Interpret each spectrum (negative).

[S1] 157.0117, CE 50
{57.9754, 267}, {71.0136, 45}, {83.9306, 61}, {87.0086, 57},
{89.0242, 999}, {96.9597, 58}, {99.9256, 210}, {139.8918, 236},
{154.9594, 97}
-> By mass alone: 89.0242 C3H5O3-, 87.0086 C3H3O3-. Commonly read as 89.0242 (lactate), though other structures fit.

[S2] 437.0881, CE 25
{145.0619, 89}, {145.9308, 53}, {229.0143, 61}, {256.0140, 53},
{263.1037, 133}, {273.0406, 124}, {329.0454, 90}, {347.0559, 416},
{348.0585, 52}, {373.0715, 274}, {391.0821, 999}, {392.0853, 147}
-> Neutral losses: CH2O2 to 391.0821, CH2O2 + H2O to 373.0715. By mass alone: 145.0619 C5H9N2O3-. Tentative formulas, best first: C16H17N6O7S-, score 0.16.

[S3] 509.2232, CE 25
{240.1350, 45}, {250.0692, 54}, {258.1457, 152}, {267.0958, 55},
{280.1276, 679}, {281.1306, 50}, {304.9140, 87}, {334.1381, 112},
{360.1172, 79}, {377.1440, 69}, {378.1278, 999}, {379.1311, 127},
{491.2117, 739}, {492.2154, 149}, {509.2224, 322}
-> Likely formula C21H36N4O9 ([M+Na-2H]-, ion C21H34N4NaO9-). This ion alone may not settle the call.
Fragment ions: 240.1350: C11H18N3O3-; 250.0692: C10H13NNaO5-; 258.1457: C11H20N3O4-; 267.0958: C10H16N2NaO5-; 280.1276: C11H19N3NaO4-; 334.1381: C14H21N3NaO5-; 360.1172: C15H19N3NaO6-; 377.1440: C15H22N4NaO6-; 378.1278: C15H21N3NaO7-; 491.2117: C21H32N4NaO8-; 509.2224: precursor

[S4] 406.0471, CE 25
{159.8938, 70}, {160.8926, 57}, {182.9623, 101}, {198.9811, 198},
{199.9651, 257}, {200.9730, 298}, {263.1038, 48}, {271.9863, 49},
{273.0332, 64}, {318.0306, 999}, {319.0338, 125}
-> Unknown.

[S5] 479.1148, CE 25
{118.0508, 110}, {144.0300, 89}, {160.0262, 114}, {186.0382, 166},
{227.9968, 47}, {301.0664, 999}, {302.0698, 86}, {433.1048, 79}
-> Best ion formula, uncertain: C16H20N6NaO10-. This ion alone may not settle the call.
Fragment ions: 118.0508: C4H8NO3-; 144.0300: C5H6NO4-; 186.0382: C5H9NNaO5-; 227.9968: C2H7NNaO10-

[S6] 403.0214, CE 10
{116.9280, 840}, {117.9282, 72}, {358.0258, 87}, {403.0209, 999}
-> Reads as inorganic or metal-containing ion.

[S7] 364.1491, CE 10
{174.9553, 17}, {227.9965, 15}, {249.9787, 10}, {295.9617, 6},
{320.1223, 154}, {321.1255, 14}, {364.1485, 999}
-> Tentative formulas, best first: C21H22N3OS-, score 0.09.

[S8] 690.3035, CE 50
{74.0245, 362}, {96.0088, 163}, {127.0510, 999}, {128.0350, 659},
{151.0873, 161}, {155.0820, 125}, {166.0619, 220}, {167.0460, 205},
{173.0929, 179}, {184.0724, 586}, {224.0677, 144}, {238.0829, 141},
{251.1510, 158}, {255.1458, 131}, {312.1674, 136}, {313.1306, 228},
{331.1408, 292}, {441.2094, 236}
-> By mass alone: 173.0929 C7H13N2O3-, 151.0873 C8H11N2O-, 128.0350 C5H6NO3-, 127.0510 C5H7N2O2-, 96.0088 C4H2NO2-, 74.0245 C2H4NO2-. Commonly read as 74.0245 (glycinate), though other structures fit.

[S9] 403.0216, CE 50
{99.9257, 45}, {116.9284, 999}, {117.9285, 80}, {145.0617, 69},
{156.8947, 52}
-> Reads as inorganic or metal-containing ion.

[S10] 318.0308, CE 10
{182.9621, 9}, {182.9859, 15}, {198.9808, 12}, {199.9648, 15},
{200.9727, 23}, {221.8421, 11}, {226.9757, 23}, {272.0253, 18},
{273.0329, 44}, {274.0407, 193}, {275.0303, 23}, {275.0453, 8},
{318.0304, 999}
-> Reads as inorganic or metal-containing ion.

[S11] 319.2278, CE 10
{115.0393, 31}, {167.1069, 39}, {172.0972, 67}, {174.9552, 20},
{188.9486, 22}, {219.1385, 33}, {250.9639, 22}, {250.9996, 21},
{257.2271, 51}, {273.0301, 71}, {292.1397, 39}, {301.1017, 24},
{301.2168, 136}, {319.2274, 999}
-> Likely formula C20H32O3 ([M-H]-, ion C20H31O3-). Class: Fatty Acyls.
Fragment ions: 115.0393: C5H7O3-; 167.1069: C10H15O2-; 219.1385: C14H19O2-; 257.2271: C19H29-; 301.2168: C20H29O2-; 319.2274: precursor

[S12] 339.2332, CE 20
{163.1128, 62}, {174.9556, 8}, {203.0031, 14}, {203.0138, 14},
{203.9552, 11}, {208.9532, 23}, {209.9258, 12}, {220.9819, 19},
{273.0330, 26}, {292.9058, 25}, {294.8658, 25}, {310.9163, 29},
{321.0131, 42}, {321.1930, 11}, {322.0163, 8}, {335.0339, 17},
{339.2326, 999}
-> Likely formula C23H32O2 ([M-H]-, ion C23H31O2-).

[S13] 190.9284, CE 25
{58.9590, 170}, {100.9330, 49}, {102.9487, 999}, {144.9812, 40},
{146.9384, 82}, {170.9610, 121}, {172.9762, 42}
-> Reads as inorganic or metal-containing ion.

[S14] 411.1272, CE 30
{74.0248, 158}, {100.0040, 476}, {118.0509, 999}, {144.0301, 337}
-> Likely N6-Threonylcarbamoyladenosine, CC(O)C(NC(=O)Nc1ncnc2c1ncn2C1OC(CO)C(O)C1O)C(=O)O (C15H20N6O8, [M-H]-). Class: Purine nucleosides.
Structure candidates for C15H20N6O8 [M-H]-, most likely first: 86% N6-Threonylcarbamoyladenosine, CC(O)C(NC(=O)Nc1ncnc2c1ncn2C1OC(CO)C(O)C1O)C(=O)O; 14% other
Fragment ions: 74.0248: C2H4NO2- glycinate; 100.0040: C3H2NO3-; 118.0509: C4H8NO3- from *NC(C(=O)O)C(C)O; 144.0301: C5H6NO4- from *C(=O)NC(C(=O)O)C(C)O

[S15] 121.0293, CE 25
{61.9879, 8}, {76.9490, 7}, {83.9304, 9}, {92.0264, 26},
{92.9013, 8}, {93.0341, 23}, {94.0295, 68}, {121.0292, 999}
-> The ion is C7H5O2-.

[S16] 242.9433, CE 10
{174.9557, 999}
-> Reads as inorganic or metal-containing ion.

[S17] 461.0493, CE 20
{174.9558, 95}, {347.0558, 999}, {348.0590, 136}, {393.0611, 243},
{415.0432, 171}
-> Neutral losses: CH2O2 to 415.0432. Tentative formulas, best first: C16H17N2O12S-, score 0.08.

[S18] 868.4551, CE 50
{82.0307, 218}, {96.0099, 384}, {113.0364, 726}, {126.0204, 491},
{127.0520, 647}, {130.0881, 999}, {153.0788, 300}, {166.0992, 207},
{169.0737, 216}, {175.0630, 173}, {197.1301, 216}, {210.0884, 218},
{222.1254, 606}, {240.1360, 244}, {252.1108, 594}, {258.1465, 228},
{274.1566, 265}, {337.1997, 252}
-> No annotation.

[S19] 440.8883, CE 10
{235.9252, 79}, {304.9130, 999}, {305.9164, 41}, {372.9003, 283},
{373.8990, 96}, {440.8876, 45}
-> Reads as inorganic or metal-containing ion.

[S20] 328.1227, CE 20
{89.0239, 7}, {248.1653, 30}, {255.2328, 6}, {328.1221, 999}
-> Likely formula C15H23NO5S ([M-H]-, ion C15H22NO5S-).
Fragment ions: 89.0239: C3H5O3-; 248.1653: C15H22NO2-; 328.1221: precursor

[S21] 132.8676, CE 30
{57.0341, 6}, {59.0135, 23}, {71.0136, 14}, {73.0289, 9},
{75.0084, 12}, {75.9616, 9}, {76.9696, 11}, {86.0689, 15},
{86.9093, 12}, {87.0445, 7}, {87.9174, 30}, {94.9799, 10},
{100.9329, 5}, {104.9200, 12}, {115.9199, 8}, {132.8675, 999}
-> Unknown.

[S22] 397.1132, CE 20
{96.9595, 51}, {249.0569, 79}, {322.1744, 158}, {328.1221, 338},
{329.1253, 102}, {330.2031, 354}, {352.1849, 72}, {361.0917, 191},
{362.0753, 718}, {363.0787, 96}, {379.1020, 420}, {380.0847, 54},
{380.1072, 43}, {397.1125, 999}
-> Likely formula C17H20N4O6 ([M+Na-2H]-, ion C17H18N4NaO6-). This ion alone may not settle the call.
Fragment ions: 379.1020: C17H16N4NaO5-; 380.0847: C17H15N3NaO6-; 397.1125: precursor

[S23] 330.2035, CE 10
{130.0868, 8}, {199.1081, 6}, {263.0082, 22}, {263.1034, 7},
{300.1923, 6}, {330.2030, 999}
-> Likely formula C15H29N3O5 ([M-H]-, ion C15H28N3O5-).

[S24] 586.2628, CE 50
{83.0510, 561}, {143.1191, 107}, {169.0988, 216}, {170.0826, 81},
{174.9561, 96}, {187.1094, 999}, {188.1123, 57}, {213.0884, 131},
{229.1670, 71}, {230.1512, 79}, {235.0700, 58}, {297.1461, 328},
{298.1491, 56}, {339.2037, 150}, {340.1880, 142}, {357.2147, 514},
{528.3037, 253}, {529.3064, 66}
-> By mass alone: 170.0826 C8H12NO3-, 143.1191 C7H15N2O-.

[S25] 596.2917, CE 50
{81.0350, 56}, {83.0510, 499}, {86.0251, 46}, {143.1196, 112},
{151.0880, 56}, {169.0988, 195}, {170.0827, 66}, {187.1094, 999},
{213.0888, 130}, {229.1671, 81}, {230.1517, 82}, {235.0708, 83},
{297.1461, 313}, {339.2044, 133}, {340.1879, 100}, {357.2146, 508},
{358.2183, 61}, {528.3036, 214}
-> By mass alone: 151.0880 C8H11N2O-, 81.0350 C5H5O-.

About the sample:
Source given for the study: Homo sapiens
Dataset: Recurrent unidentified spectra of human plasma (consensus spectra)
